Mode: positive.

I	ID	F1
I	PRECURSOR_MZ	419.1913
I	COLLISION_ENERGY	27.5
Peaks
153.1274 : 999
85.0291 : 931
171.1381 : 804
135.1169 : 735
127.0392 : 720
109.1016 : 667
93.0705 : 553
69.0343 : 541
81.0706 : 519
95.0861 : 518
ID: C19H31O10+; most likely C19H30O10 as [M+H]+. No structure assigned.
Annotated peaks: m/z 171.1381 C10H19O2+; m/z 153.1274 C10H17O+; m/z 135.1169 C10H15+; m/z 127.0392 C6H7O3+; m/z 109.1016 C8H13+; m/z 95.0861 C7H11+; m/z 93.0705 C7H9+; m/z 85.0291 C4H5O2+; m/z 81.0706 C6H9+; m/z 69.0343 C4H5O+

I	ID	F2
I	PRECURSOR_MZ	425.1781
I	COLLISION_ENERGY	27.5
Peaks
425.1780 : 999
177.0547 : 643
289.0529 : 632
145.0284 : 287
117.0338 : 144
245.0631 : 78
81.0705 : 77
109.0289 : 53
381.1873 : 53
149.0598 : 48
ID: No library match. Ranked ion formulas (unconfirmed): C25H29O4S+ 0.40; C19H30NaO9+ 0.27. Low-mass fragments fit 109.0289 C6H5O2+, 81.0705 C6H9+.

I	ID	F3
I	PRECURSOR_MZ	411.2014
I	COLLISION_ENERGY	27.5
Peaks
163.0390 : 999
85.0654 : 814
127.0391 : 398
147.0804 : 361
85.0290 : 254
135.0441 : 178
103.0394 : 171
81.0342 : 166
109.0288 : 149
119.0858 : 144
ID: Ion formula probably C21H31O8+.
Annotated peaks: m/z 163.0390 C9H7O3+; m/z 147.0804 C10H11O+; m/z 135.0441 C8H7O2+; m/z 127.0391 C6H7O3+; m/z 119.0858 C9H11+; m/z 109.0288 C6H5O2+; m/z 103.0394 C4H7O3+; m/z 85.0654 C5H9O+; m/z 85.0290 C4H5O2+; m/z 81.0342 C5H5O+

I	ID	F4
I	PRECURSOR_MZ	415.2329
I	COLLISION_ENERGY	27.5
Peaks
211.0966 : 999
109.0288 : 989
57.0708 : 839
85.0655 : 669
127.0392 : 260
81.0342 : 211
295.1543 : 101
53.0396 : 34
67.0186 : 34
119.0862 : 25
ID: Ion formula probably C21H35O8+.
Annotated peaks: m/z 295.1543 C16H23O5+; m/z 211.0966 C11H15O4+; m/z 127.0392 C6H7O3+; m/z 109.0288 C6H5O2+; m/z 85.0655 C5H9O+; m/z 81.0342 C5H5O+; m/z 57.0708 C4H9+

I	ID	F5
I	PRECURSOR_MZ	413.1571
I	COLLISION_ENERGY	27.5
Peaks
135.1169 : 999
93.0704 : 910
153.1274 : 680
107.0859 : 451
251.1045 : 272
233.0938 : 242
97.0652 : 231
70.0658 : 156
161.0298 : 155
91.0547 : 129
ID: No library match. No formula scored well. Neutral losses: C6H10O5 to 251.1045, C6H12O6 to 233.0938. Low-mass fragments fit 153.1274 C10H17O+, 135.1169 C10H15+, 107.0859 C8H11+, 97.0652 C6H9O+, 93.0704 C7H9+, 91.0547 C7H7+, 70.0658 C4H8N+. Often a marker: 70.0658 (proline immonium); isomers are possible.

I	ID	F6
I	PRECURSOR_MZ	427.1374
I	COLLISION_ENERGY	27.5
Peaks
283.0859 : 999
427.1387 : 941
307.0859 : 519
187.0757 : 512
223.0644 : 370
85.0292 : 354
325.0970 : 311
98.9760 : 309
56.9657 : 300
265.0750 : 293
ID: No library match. No formula scored well. Low-mass fragments fit 85.0292 C4H5O2+.

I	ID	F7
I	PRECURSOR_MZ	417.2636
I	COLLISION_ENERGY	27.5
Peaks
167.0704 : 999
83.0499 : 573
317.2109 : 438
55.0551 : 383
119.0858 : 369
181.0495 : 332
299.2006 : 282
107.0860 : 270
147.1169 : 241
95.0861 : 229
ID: C25H37O5+; most likely C25H36O5 as [M+H]+. No structure assigned.
Annotated peaks: m/z 317.2109 C20H29O3+; m/z 299.2006 C20H27O2+; m/z 181.0495 C9H9O4+; m/z 167.0704 C9H11O3+; m/z 147.1169 C11H15+; m/z 119.0858 C9H11+; m/z 107.0860 C8H11+; m/z 95.0861 C7H11+; m/z 83.0499 C5H7O+; m/z 55.0551 C4H7+

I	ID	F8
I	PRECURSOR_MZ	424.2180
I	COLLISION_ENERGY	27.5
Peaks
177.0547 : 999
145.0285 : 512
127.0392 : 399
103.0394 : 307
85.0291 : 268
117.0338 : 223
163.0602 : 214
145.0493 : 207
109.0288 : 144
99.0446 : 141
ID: C18H34NO10+; most likely C18H30O10 as [M+NH4]+. No structure assigned.
Annotated peaks: m/z 177.0547 C10H9O3+; m/z 163.0602 C6H11O5+; m/z 145.0493 C6H9O4+; m/z 145.0285 C9H5O2+; m/z 127.0392 C6H7O3+; m/z 117.0338 C8H5O+; m/z 109.0288 C6H5O2+; m/z 103.0394 C4H7O3+; m/z 99.0446 C5H7O2+; m/z 85.0291 C4H5O2+

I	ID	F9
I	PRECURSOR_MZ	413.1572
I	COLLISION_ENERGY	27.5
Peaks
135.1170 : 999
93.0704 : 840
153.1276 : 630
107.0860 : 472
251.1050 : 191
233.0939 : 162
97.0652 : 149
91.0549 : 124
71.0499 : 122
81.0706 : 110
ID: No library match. Ranked ion formulas (unconfirmed): C16H30O10P+ 0.65; C21H26NaO7+ 0.15. The first would be C16H29O10P as [M+H]+. Under C16H30O10P+: peaks explained: 251.1050 C10H20O5P+, 233.0939 C10H18O4P+, 153.1276 C10H17O+, 135.1170 C10H15+, 107.0860 C8H11+, 97.0652 C6H9O+, 93.0704 C7H9+, 91.0549 C7H7+, 81.0706 C6H9+, 71.0499 C4H7O+. Neutral losses: C6H10O5 to 251.1050, C6H12O6 to 233.0939.

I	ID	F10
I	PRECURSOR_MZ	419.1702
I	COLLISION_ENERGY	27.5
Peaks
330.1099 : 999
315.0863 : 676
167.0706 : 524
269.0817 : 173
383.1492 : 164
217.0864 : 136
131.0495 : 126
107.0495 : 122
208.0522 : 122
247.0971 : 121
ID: [M+H]+ of C22H26O8; best candidate, uncertain: syringaresinol, COc1cc(C2OCC3C(c4cc(OC)c(O)c(OC)c4)OCC23)cc(OC)c1O.
Candidates for C22H26O8 [M+H]+, with the chance of each: 0.64 syringaresinol, COc1cc(C2OCC3C(c4cc(OC)c(O)c(OC)c4)OCC23)cc(OC)c1O; 0.36 none of these
Annotated peaks: m/z 383.1492 C22H23O6+ loss of 2 H2O; m/z 330.1099 C18H18O6+•; m/z 315.0863 C17H15O6+; m/z 269.0817 C16H13O4+; m/z 247.0971 C14H15O4+; m/z 217.0864 C13H13O3+; m/z 208.0522 C14H8O2+•; m/z 167.0706 C9H11O3+; m/z 131.0495 C9H7O+; m/z 107.0495 C7H7O+

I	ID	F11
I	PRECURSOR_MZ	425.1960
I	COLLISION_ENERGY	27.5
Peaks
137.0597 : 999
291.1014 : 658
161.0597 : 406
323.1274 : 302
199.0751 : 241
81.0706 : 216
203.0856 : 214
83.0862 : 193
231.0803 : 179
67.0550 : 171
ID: C25H29O6+; most likely C25H28O6 as [M+H]+. No structure assigned.
Candidates for C25H30O7 [M+H-H2O]+, with the chance of each: 0.11 COc1cc(C2Oc3c(OC)cc(C=CCO)cc3C2COC(=O)CC(C)C)ccc1O (in silico); 0.89 none of these
Annotated peaks: m/z 323.1274 C20H19O4+; m/z 291.1014 C19H15O3+; m/z 231.0803 C17H11O+; m/z 203.0856 C16H11+; m/z 199.0751 C13H11O2+; m/z 161.0597 C10H9O2+; m/z 137.0597 C8H9O2+; m/z 83.0862 C6H11+; m/z 81.0706 C6H9+; m/z 67.0550 C5H7+

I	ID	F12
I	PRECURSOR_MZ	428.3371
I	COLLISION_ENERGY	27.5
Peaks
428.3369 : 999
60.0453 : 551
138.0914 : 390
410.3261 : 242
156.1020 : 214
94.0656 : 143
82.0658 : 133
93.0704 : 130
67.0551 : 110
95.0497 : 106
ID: Ion formula probably C24H46NO5+.
Annotated peaks: m/z 428.3369 C24H46NO5+ (precursor); m/z 410.3261 C24H44NO4+ loss of H2O; m/z 156.1020 C8H14NO2+; m/z 138.0914 C8H12NO+; m/z 95.0497 C6H7O+; m/z 94.0656 C6H8N+; m/z 93.0704 C7H9+; m/z 82.0658 C5H8N+; m/z 67.0551 C5H7+; m/z 60.0453 C2H6NO+

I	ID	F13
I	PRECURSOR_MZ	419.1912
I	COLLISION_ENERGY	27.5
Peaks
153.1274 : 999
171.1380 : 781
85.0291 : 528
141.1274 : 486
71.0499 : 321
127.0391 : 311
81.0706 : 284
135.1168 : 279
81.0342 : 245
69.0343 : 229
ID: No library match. No formula scored well. Low-mass fragments fit 153.1274 C10H17O+, 141.1274 C9H17O+, 135.1168 C10H15+, 127.0391 C6H7O3+, 85.0291 C4H5O2+, 81.0706 C6H9+, 81.0342 C5H5O+.

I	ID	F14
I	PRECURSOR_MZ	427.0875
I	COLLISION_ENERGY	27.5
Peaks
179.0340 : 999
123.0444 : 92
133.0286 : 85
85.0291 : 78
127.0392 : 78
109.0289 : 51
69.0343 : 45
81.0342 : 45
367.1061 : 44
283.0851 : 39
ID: Tentatively O=C(O)CC(=O)OCC1OC(Oc2cc3ccc(=O)oc3cc2O)C(O)C(O)C1O or a related isomer (C18H18O12, [M+H]+). Class: Coumarins and derivatives.
Candidates for C18H18O12 [M+H]+, with the chance of each: 0.16 O=C(O)CC(=O)OCC1OC(Oc2cc3ccc(=O)oc3cc2O)C(O)C(O)C1O; 0.06 O=C(O)CC(=O)OCC1OC(Oc2c(O)ccc3ccc(=O)oc23)C(O)C(O)C1O (in silico); 0.06 O=C(O)CC(=O)OCC1OC(Oc2ccc3ccc(=O)oc3c2O)C(O)C(O)C1O (in silico); 0.72 none of these
Annotated peaks: m/z 179.0340 C9H7O4+; m/z 133.0286 C8H5O2+; m/z 127.0392 C6H7O3+; m/z 123.0444 C7H7O2+; m/z 109.0289 C6H5O2+; m/z 85.0291 C4H5O2+; m/z 81.0342 C5H5O+; m/z 69.0343 C4H5O+

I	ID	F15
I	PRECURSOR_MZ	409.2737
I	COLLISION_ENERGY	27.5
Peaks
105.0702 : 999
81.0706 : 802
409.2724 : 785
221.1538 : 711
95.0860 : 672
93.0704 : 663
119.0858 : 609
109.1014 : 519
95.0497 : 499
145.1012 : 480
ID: C27H37O3+; most likely C27H36O3 as [M+H]+. No structure assigned.
Candidates for C27H36O3 [M+H]+, with the chance of each: 0.23 Apo-10'-violaxanthal, CC(C=CC=O)=CC=CC=C(C)C=CC=C(C)C=CC12OC1(C)CC(O)CC2(C)C; 0.05 CC(C=CC=O)=CC=CC=C(C)C=CC=C(C)C1C=C2C(C)(C)CC(O)CC2(C)O1 (in silico); 0.03 CC(=O)CCCC(C)(C)C(=O)C=CC(C)=CC=CC(C)=CC=CC=C(C)C=CC=O; 0.69 none of these
Annotated peaks: m/z 409.2724 C27H37O3+ (precursor); m/z 221.1538 C14H21O2+; m/z 145.1012 C11H13+; m/z 119.0858 C9H11+; m/z 109.1014 C8H13+; m/z 105.0702 C8H9+; m/z 95.0860 C7H11+; m/z 95.0497 C6H7O+; m/z 93.0704 C7H9+; m/z 81.0706 C6H9+

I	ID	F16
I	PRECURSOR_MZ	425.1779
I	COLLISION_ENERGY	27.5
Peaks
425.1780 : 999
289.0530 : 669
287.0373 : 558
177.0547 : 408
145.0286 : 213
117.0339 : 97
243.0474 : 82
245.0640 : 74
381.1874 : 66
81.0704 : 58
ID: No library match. Ranked ion formulas (unconfirmed): C25H29O4S+ 0.65; C19H30NaO9+ 0.15. The first would be C25H28O4S as [M+H]+. Under C25H29O4S+: fragments: 289.0530 C15H13O4S+, 287.0373 C15H11O4S+, 245.0640 C14H13O2S+, 243.0474 C14H11O2S+, 177.0547 C10H9O3+, 145.0286 C9H5O2+, 117.0339 C8H5O+, 81.0704 C6H9+.

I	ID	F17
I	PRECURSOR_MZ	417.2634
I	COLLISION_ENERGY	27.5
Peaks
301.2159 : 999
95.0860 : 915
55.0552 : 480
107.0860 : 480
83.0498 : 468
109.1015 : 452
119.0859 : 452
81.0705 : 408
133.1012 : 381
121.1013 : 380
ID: C25H37O5+; most likely C25H36O5 as [M+H]+. No structure assigned.
Annotated peaks: m/z 301.2159 C20H29O2+; m/z 133.1012 C10H13+; m/z 121.1013 C9H13+; m/z 119.0859 C9H11+; m/z 109.1015 C8H13+; m/z 107.0860 C8H11+; m/z 95.0860 C7H11+; m/z 83.0498 C5H7O+; m/z 81.0705 C6H9+; m/z 55.0552 C4H7+

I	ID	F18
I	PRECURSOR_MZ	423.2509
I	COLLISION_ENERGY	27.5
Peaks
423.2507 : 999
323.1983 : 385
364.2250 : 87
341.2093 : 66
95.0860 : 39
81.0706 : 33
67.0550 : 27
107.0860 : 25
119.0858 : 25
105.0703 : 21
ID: Ion formula probably C25H36NaO4+.
Annotated peaks: m/z 423.2507 C25H36NaO4+ (precursor); m/z 341.2093 C20H30NaO3+ loss of C5H6O; m/z 323.1983 C20H28NaO2+; m/z 119.0858 C9H11+; m/z 107.0860 C8H11+; m/z 105.0703 C8H9+; m/z 95.0860 C7H11+; m/z 81.0706 C6H9+; m/z 67.0550 C5H7+

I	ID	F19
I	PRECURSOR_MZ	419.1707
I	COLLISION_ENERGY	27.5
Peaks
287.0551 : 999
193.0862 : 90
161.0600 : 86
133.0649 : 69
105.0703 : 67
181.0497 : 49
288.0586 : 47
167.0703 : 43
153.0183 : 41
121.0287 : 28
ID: Ion formula probably C22H27O8+.
Annotated peaks: m/z 287.0551 C15H11O6+; m/z 193.0862 C11H13O3+; m/z 181.0497 C9H9O4+; m/z 167.0703 C9H11O3+; m/z 161.0600 C10H9O2+; m/z 153.0183 C7H5O4+; m/z 133.0649 C9H9O+; m/z 105.0703 C8H9+

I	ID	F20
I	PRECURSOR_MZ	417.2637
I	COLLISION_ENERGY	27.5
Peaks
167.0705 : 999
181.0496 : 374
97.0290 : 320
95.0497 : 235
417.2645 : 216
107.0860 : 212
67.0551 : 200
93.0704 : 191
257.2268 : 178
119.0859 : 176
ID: Ion formula probably C25H37O5+.
Annotated peaks: m/z 417.2645 C25H37O5+ (precursor); m/z 257.2268 C19H29+; m/z 181.0496 C9H9O4+; m/z 167.0705 C9H11O3+; m/z 119.0859 C9H11+; m/z 107.0860 C8H11+; m/z 97.0290 C5H5O2+; m/z 95.0497 C6H7O+; m/z 93.0704 C7H9+; m/z 67.0551 C5H7+

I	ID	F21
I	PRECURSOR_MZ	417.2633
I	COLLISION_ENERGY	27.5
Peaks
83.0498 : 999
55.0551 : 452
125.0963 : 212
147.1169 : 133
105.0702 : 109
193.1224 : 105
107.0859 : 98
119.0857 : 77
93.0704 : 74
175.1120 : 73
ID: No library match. No formula scored well. Low-mass fragments fit 147.1169 C11H15+, 125.0963 C8H13O+, 119.0857 C9H11+, 107.0859 C8H11+, 105.0702 C8H9+, 93.0704 C7H9+, 83.0498 C5H7O+.

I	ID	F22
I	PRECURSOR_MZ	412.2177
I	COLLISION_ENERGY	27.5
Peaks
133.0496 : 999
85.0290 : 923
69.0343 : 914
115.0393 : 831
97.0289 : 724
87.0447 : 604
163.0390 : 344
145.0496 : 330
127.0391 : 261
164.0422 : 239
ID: Tentatively CC(C)=CCCOC1OC(COC2OCC(O)(CO)C2O)C(O)C(O)C1O or a related isomer (C17H30O10, [M+NH4]+).
Annotated peaks: m/z 163.0390 C9H7O3+; m/z 145.0496 C6H9O4+; m/z 133.0496 C5H9O4+; m/z 127.0391 C6H7O3+; m/z 115.0393 C5H7O3+; m/z 97.0289 C5H5O2+; m/z 87.0447 C4H7O2+; m/z 85.0290 C4H5O2+; m/z 69.0343 C4H5O+

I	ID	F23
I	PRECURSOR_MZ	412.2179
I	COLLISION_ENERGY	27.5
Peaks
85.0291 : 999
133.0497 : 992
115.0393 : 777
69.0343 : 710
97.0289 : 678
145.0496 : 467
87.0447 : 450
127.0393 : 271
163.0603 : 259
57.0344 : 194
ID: Tentatively CC(C)=CCCOC1OC(COC2OCC(O)(CO)C2O)C(O)C(O)C1O or a related isomer (C17H30O10, [M+NH4]+).
Annotated peaks: m/z 163.0603 C6H11O5+; m/z 145.0496 C6H9O4+; m/z 133.0497 C5H9O4+; m/z 127.0393 C6H7O3+; m/z 115.0393 C5H7O3+; m/z 97.0289 C5H5O2+; m/z 87.0447 C4H7O2+; m/z 85.0291 C4H5O2+; m/z 69.0343 C4H5O+; m/z 57.0344 C3H5O+

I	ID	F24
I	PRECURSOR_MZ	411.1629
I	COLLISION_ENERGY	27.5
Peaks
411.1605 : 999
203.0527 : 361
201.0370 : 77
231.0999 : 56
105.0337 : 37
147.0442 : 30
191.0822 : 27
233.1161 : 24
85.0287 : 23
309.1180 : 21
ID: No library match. No formula scored well. Neutral losses: C6H12O6 to 231.0999. Low-mass fragments fit 85.0287 C4H5O2+.

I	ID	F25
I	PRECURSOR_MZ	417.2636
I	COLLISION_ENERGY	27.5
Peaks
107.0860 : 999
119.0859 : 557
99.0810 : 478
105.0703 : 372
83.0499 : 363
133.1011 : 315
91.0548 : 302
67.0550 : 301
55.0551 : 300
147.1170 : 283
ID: C25H37O5+; most likely C25H36O5 as [M+H]+. No structure assigned.
Annotated peaks: m/z 147.1170 C11H15+; m/z 133.1011 C10H13+; m/z 119.0859 C9H11+; m/z 107.0860 C8H11+; m/z 105.0703 C8H9+; m/z 99.0810 C6H11O+; m/z 91.0548 C7H7+; m/z 83.0499 C5H7O+; m/z 67.0550 C5H7+; m/z 55.0551 C4H7+

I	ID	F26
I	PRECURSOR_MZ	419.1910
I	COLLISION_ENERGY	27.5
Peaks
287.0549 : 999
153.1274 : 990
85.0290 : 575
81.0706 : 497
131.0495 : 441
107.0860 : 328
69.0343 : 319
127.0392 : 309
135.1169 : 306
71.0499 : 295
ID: C19H31O10+; most likely C19H30O10 as [M+H]+. No structure assigned.
Annotated peaks: m/z 153.1274 C10H17O+; m/z 135.1169 C10H15+; m/z 131.0495 C9H7O+; m/z 127.0392 C6H7O3+; m/z 107.0860 C8H11+; m/z 85.0290 C4H5O2+; m/z 81.0706 C6H9+; m/z 71.0499 C4H7O+; m/z 69.0343 C4H5O+

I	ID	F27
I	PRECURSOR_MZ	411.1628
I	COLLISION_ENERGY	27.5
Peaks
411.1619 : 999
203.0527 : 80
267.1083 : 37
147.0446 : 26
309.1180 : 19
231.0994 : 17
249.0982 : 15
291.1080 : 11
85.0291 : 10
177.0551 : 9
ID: Ion formula probably C18H28NaO9+.
Annotated peaks: m/z 411.1619 C18H28NaO9+ (precursor); m/z 309.1180 C12H21O9+; m/z 291.1080 C12H19O8+; m/z 267.1083 C10H19O8+; m/z 249.0982 C10H17O7+; m/z 231.0994 C12H16NaO3+; m/z 203.0527 C6H12NaO6+; m/z 177.0551 C10H9O3+; m/z 147.0446 C9H7O2+; m/z 85.0291 C4H5O2+

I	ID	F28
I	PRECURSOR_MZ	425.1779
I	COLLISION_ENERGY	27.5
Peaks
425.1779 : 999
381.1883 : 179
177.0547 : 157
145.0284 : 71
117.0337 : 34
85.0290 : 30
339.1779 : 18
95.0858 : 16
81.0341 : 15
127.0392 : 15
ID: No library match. Ranked ion formulas (unconfirmed): C25H29O4S+ 0.37. Neutral losses: CO2 to 381.1883, C3H2O3 to 339.1779. Low-mass fragments fit 127.0392 C6H7O3+, 95.0858 C7H11+, 85.0290 C4H5O2+, 81.0341 C5H5O+.

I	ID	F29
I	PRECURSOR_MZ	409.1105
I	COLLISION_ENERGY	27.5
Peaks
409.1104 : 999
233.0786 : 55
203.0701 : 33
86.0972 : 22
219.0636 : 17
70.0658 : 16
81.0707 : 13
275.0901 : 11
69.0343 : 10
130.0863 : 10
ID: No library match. No formula scored well. Neutral losses: C6H8O6 to 233.0786. Low-mass fragments fit 130.0863 C6H12NO2+, 86.0972 C5H12N+, 81.0707 C6H9+, 70.0658 C4H8N+. Often a marker: 86.0972 (leucine or isoleucine immonium), 70.0658 (proline immonium); isomers are possible.

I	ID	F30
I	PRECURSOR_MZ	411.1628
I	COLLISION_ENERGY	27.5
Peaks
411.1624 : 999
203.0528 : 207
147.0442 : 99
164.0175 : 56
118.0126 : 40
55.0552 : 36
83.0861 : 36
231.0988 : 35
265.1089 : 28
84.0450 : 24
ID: Ion formula probably C18H28NaO9+.
Annotated peaks: m/z 411.1624 C18H28NaO9+ (precursor); m/z 231.0988 C12H16NaO3+; m/z 203.0528 C6H12NaO6+; m/z 147.0442 C9H7O2+; m/z 83.0861 C6H11+; m/z 55.0552 C4H7+

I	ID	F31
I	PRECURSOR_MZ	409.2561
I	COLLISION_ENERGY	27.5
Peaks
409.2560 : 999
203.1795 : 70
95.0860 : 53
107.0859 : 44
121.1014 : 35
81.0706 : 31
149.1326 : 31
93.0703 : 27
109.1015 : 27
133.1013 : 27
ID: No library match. Ranked ion formulas (unconfirmed): C21H36F3O4+ 0.25; C21H38NaO6+ 0.10. Low-mass fragments fit 149.1326 C11H17+, 133.1013 C10H13+, 121.1014 C9H13+, 109.1015 C8H13+, 107.0859 C8H11+, 95.0860 C7H11+, 93.0703 C7H9+, 81.0706 C6H9+.

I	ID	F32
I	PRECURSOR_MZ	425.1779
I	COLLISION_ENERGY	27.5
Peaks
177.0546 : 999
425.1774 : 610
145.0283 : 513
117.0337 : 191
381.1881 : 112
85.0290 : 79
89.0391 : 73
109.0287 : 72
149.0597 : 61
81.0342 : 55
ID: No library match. Ranked ion formulas (unconfirmed): C25H29O4S+ 0.36; C19H30NaO9+ 0.16. Neutral losses: CO2 to 381.1881. Low-mass fragments fit 109.0287 C6H5O2+, 89.0391 C7H5+, 85.0290 C4H5O2+, 81.0342 C5H5O+.

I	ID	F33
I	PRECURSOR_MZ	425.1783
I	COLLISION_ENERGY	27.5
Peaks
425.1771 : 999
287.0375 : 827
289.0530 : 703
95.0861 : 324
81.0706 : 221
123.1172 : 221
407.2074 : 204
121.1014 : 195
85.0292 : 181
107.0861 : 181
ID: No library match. Ranked ion formulas (unconfirmed): C25H29O4S+ 0.36; C19H30NaO9+ 0.28. Low-mass fragments fit 123.1172 C9H15+, 121.1014 C9H13+, 107.0861 C8H11+, 95.0861 C7H11+, 81.0706 C6H9+.

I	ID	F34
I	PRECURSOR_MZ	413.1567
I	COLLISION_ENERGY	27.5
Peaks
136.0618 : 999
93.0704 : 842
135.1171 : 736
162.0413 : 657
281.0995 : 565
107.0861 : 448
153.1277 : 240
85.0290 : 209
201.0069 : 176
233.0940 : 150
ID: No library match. Ranked ion formulas (unconfirmed): C19H21N6O5+ 0.26. Neutral losses: C6H12O6 to 233.0940. Low-mass fragments fit 162.0413 C6H4N5O+, 153.1277 C10H17O+, 136.0618 C5H6N5+, 135.1171 C10H15+, 107.0861 C8H11+, 93.0704 C7H9+, 85.0290 C4H5O2+. Often a marker: 136.0618 (protonated adenine); isomers are possible.

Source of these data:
Species named by the depositors: Solidago canadensis
MS platform: Q Exactive
Title: Reference metabolome of Solidago canadensis, several tissues, redundant spectra removed
